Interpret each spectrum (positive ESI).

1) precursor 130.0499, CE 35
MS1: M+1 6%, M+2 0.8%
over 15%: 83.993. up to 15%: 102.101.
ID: Ion formula probably C5H8NO3+. A better scan would help confirm this. Much of the strong signal is not assigned to this ion. Retention 529 s.

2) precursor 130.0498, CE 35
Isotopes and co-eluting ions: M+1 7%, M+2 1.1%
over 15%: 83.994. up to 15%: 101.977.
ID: The ion is C5H8NO3+. A better scan would help confirm this. Much of the strong signal is not assigned to this ion. Retention 525 s.

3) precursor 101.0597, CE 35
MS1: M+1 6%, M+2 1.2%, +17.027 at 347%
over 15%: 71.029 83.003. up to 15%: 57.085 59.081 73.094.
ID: Ion formula probably C5H9O2+. A better scan would help confirm this. Much of the strong signal is not assigned to this ion. Retention 533 s.

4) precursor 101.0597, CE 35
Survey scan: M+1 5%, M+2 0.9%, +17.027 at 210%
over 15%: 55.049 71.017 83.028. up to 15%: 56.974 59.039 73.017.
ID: Ion formula probably C5H9O2+. Much of the strong signal is not assigned to this ion. Retention 514 s.

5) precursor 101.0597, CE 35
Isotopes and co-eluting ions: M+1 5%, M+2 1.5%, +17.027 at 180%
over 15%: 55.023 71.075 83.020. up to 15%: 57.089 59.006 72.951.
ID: Ion formula probably C5H9O2+. This ion alone may not settle the call. Much of the strong signal is not assigned to this ion. Retention 510 s.

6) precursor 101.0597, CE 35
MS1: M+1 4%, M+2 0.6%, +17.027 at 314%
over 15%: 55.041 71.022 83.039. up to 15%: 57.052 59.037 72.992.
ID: Ion formula probably C5H9O2+. This ion alone may not settle the call. Much of the strong signal is not assigned to this ion. Retention 525 s.

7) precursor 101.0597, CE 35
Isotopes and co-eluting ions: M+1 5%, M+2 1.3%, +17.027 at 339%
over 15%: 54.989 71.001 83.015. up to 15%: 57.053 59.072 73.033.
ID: Ion formula probably C5H9O2+. This ion alone may not settle the call. Much of the strong signal is not assigned to this ion. Retention 521 s.

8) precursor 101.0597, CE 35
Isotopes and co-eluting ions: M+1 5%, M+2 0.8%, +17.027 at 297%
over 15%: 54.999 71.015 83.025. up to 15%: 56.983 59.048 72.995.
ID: Ion formula probably C5H9O2+. This ion alone may not settle the call. Much of the strong signal is not assigned to this ion. Retention 522 s.

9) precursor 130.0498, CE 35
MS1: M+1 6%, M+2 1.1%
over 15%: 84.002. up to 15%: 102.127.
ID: The ion is C5H8NO3+. A better scan would help confirm this. Much of the strong signal is not assigned to this ion. Retention 527 s.

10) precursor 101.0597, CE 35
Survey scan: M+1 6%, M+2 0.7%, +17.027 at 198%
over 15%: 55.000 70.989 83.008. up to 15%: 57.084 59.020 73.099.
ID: Ion formula probably C5H9O2+. A better scan would help confirm this. Much of the strong signal is not assigned to this ion. Retention 508 s.

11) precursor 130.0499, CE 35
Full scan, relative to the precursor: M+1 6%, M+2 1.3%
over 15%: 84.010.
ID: The ion is C5H8NO3+. A better scan would help confirm this. Much of the strong signal is not assigned to this ion. Retention 533 s.

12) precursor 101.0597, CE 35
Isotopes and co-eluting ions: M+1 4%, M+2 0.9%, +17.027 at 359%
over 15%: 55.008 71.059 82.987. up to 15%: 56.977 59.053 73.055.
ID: Ion formula probably C5H9O2+. This ion alone may not settle the call. Much of the strong signal is not assigned to this ion. Retention 527 s.

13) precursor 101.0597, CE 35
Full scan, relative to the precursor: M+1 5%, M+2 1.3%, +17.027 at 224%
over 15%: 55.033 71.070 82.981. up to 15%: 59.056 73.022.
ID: Ion formula probably C5H9O2+. This ion alone may not settle the call. Much of the strong signal is not assigned to this ion. Retention 512 s.

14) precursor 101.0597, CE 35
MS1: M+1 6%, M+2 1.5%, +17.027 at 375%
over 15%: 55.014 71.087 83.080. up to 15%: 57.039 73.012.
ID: Ion formula probably C5H9O2+. A better scan would help confirm this. Much of the strong signal is not assigned to this ion. Retention 531 s.

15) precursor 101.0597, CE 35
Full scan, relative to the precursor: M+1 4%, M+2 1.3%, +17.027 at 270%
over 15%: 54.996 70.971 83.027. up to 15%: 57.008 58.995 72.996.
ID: Ion formula probably C5H9O2+. This ion alone may not settle the call. Much of the strong signal is not assigned to this ion. Retention 516 s.

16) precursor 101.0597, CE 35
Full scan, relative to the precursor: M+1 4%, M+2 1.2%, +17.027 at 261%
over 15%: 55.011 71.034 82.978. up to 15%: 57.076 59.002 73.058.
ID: Ion formula probably C5H9O2+. This ion alone may not settle the call. Much of the strong signal is not assigned to this ion. Retention 518 s.

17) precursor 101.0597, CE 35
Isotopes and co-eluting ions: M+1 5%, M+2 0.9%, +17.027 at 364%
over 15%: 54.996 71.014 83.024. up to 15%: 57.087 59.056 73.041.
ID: Ion formula probably C5H9O2+. A better scan would help confirm this. Much of the strong signal is not assigned to this ion. Retention 529 s.

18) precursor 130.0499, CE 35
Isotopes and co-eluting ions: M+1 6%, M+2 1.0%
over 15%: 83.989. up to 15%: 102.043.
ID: Ion formula probably C5H8NO3+. A better scan would help confirm this. Much of the strong signal is not assigned to this ion. Retention 531 s.

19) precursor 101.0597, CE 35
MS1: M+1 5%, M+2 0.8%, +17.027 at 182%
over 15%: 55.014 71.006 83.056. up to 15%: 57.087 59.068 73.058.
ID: Ion formula probably C5H9O2+. Much of the strong signal is not assigned to this ion. Retention 506 s.

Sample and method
Listed for the study as a whole: Physcomitrium patens, blank sample
Mass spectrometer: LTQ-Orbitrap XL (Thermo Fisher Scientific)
Sample: organism: Physcomitrium patens; tissue: gametophore; strain: Gransden; treatment: 18O treatment
Title: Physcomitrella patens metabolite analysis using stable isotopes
